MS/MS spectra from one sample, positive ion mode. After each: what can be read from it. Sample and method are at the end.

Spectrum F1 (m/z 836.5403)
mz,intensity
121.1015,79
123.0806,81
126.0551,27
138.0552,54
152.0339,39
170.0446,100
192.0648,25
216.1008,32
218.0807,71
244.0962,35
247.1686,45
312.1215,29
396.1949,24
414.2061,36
Low-mass fragments fit 138.0552 C7H8NO2+, 126.0551 C6H8NO2+, 123.0806 C8H11O+, 121.1015 C9H13+. Retention time: 395 s.

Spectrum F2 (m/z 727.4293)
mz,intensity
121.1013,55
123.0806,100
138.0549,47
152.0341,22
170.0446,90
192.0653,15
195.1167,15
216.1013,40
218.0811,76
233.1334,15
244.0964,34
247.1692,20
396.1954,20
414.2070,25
Low-mass fragments fit 123.0806 C8H11O+, 121.1013 C9H13+. Retention time: 396 s.

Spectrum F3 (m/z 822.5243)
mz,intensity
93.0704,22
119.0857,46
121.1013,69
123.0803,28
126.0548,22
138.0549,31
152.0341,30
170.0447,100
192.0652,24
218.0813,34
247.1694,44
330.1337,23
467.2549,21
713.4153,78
Low-mass fragments fit 121.1013 C9H13+, 119.0857 C9H11+, 93.0704 C7H9+. Retention time: 403 s.

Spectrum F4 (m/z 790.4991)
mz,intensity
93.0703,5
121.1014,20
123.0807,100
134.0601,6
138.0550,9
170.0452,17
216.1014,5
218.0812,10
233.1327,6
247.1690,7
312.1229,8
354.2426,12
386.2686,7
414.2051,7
Low-mass fragments fit 138.0550 C7H8NO2+, 123.0807 C8H11O+, 121.1014 C9H13+, 93.0703 C7H9+. Retention time: 406 s.

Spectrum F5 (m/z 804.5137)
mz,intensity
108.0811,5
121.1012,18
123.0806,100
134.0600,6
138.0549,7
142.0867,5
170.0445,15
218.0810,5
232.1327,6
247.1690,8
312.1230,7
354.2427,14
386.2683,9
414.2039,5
Low-mass fragments fit 123.0806 C8H11O+, 121.1012 C9H13+. Retention time: 412 s.

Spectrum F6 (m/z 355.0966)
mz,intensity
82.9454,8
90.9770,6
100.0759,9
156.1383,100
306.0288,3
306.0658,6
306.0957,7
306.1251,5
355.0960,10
Low-mass fragments fit 100.0759 C5H10NO+. Formula candidates: C17H21Cl2N2O2+, score 0.10. Retention time: 424 s.

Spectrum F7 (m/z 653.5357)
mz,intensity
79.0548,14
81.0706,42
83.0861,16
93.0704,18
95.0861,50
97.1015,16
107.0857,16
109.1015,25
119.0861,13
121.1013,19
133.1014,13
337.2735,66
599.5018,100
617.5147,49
Best ion formula, uncertain: C39H73O7+. Retention time: 467 s.
Fragment ions: m/z 79.0548 C6H7+; m/z 81.0706 C6H9+; m/z 83.0861 C6H11+; m/z 93.0704 C7H9+; m/z 95.0861 C7H11+; m/z 97.1015 C7H13+; m/z 107.0857 C8H11+; m/z 109.1015 C8H13+; m/z 119.0861 C9H11+; m/z 121.1013 C9H13+; m/z 133.1014 C10H13+; m/z 337.2735 C21H37O3+; m/z 599.5018 C39H67O4+ loss of 3 H2O; m/z 617.5147 C39H69O5+ loss of 2 H2O

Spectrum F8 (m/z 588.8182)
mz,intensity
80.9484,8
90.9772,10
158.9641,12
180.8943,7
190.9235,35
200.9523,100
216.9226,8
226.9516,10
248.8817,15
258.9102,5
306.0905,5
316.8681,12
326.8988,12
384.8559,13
Reads as inorganic or metal-containing ion. Estimated probability 0.80. Retention time: 533 s.

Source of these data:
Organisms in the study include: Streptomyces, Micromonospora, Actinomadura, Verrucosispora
Instrument: Q Exactive
Medium: medium A1
Extract: ethyl acetate
Time: 7 days
Method: Q Exactive, C18, positive mode
Material: bacterial culture crude extract
Strain: PTE-080
Title: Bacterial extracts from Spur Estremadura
